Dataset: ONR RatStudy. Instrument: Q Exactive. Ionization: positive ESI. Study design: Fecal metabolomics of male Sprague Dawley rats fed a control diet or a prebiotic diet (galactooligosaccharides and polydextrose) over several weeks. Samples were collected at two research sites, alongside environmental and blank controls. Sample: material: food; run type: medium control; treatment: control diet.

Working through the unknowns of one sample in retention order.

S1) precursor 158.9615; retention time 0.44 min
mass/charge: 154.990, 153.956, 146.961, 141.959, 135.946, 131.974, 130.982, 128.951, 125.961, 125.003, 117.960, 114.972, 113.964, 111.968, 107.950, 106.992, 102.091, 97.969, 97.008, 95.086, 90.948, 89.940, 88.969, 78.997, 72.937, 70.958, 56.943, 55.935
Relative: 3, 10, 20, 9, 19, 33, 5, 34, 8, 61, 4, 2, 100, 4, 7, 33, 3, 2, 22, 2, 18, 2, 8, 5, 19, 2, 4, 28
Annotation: Likely inorganic or metal-containing ion. Confidence 0.80.

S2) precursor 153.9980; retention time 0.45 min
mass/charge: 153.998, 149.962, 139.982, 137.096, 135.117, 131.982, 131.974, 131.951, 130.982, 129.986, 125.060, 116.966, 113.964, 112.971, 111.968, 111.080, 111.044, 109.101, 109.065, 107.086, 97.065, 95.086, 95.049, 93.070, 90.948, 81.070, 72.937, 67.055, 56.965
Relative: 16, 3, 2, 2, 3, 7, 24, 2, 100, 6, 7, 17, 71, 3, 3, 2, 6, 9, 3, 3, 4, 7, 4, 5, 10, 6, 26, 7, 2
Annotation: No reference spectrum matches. Formula: undetermined.

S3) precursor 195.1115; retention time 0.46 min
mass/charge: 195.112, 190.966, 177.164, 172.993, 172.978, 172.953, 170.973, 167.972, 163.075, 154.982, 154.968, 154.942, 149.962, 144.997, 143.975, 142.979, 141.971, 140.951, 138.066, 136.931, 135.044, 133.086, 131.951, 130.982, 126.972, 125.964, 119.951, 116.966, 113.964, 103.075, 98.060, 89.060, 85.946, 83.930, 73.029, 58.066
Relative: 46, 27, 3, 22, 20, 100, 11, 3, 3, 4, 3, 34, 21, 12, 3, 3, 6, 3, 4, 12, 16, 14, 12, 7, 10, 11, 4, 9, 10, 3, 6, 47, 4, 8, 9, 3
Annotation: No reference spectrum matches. Formula: undetermined. By mass alone: 133.086 C6H13O3+, 89.060 C4H9O2+, 73.029 C3H5O2+.

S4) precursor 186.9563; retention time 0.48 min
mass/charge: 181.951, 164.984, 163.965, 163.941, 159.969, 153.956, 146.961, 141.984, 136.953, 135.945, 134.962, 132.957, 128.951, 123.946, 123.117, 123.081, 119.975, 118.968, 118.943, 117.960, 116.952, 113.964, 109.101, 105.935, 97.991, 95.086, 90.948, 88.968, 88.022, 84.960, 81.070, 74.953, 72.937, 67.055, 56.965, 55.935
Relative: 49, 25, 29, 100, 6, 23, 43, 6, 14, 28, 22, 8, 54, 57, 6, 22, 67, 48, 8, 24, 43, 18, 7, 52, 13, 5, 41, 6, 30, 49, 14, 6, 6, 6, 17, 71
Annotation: Likely inorganic or metal-containing ion. Confidence 0.80.

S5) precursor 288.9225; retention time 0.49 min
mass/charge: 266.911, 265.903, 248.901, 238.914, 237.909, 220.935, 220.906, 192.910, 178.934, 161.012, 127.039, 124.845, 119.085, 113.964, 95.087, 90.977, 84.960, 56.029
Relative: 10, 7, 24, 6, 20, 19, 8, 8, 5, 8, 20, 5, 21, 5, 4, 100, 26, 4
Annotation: Likely inorganic or metal-containing ion. Confidence 0.80.

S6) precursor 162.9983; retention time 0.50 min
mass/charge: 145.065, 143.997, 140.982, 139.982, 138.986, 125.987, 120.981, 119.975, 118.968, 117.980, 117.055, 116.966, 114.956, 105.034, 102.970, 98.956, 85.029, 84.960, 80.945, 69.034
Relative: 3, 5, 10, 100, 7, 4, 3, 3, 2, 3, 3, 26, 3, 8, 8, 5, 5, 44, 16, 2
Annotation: Likely inorganic or metal-containing ion. This scan alone may not settle the call. Confidence 0.76.

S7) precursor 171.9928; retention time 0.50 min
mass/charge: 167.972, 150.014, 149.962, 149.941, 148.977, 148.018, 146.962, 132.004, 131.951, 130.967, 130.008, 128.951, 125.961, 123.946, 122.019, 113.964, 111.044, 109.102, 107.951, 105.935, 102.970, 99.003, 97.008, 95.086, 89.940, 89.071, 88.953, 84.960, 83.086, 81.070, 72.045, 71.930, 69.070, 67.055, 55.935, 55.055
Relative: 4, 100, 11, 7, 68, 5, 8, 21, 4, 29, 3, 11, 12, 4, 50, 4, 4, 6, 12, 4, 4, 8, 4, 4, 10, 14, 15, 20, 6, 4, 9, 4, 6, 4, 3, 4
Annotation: Likely inorganic or metal-containing ion. Confidence 0.80.

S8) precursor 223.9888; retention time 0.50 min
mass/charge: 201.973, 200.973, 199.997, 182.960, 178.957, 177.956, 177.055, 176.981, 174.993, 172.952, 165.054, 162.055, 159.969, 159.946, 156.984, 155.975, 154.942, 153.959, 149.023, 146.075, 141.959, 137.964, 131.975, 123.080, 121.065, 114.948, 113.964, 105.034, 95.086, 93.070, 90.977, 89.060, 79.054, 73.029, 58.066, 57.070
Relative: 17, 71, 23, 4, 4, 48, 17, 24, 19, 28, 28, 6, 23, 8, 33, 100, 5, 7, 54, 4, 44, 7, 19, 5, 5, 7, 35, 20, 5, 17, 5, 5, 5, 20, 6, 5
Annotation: Likely inorganic or metal-containing ion. Confidence 0.80.

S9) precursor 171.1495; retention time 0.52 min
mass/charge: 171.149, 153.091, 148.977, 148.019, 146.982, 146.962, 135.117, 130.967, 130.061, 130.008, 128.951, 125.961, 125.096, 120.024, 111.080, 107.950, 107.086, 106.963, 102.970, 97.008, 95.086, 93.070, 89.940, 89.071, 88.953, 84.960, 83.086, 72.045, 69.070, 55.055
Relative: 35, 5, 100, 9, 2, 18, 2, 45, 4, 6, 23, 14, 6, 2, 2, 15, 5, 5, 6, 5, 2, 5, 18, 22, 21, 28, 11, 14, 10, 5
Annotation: Ion formula probably C9H19N2O+. Some main peaks are unassigned, so the spectrum may be mixed.

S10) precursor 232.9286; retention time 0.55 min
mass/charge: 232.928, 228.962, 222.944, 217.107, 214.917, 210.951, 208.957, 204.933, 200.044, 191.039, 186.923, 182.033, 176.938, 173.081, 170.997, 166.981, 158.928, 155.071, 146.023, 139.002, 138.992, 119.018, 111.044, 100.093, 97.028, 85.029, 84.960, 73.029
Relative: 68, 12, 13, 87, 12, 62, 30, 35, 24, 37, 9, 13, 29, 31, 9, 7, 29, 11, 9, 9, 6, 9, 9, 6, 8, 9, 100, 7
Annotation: Likely inorganic or metal-containing ion. Confidence 0.80.

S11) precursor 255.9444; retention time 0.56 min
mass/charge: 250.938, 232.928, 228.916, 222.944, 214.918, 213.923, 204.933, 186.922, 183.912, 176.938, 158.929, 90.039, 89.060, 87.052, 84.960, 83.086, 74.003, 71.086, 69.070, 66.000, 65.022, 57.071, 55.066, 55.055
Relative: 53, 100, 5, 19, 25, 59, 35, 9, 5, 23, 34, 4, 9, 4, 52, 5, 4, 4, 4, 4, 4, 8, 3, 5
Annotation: Likely inorganic or metal-containing ion. Confidence 0.80.

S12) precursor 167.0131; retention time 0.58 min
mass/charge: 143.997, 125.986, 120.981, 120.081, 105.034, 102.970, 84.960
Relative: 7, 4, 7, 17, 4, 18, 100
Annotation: Reads as calcium adduct ion (CaC5H7N2O2+). Confidence 0.86.

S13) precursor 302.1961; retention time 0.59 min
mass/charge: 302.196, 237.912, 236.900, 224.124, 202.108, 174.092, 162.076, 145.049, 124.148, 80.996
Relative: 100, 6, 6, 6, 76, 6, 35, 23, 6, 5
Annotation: Fragment formulas: 202.108 C9H16NO4+, 162.076 C6H12NO4+. [M+H]+ of C15H27NO5, probably CC1(C)CC(O)CC(C)(C)N1CCOC(=O)CCC(=O)O. Confidence 0.71.
Chance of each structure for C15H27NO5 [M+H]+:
CC1(C)CC(O)CC(C)(C)N1CCOC(=O)CCC(=O)O: 71%
other: 29%

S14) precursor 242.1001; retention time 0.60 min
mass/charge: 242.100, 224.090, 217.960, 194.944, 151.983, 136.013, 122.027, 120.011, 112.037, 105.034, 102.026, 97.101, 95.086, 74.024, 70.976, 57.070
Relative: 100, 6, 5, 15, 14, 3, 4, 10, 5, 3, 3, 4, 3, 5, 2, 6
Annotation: The ion is C9H17NNaO5+. This ion alone may not settle the call.

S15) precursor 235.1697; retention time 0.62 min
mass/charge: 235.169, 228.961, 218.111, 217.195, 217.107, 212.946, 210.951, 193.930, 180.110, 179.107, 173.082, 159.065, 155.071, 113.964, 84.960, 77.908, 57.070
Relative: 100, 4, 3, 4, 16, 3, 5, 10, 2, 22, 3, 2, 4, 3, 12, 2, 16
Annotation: Fragments: 179.107 C11H15O2+, 57.070 C4H9+. [M+H]+ of C15H22O2, probably 3,5-Ditert-butyl-4-hydroxybenzaldehyde, CC(C)(C)c1cc(C=O)cc(C(C)(C)C)c1O.

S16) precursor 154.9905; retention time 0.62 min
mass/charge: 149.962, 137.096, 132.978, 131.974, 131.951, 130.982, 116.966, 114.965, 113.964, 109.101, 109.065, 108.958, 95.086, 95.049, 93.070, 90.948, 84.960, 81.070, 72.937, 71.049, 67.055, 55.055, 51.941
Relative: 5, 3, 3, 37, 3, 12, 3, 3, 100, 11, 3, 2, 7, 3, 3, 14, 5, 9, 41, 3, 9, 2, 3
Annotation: Likely inorganic or metal-containing ion. Confidence 0.80.
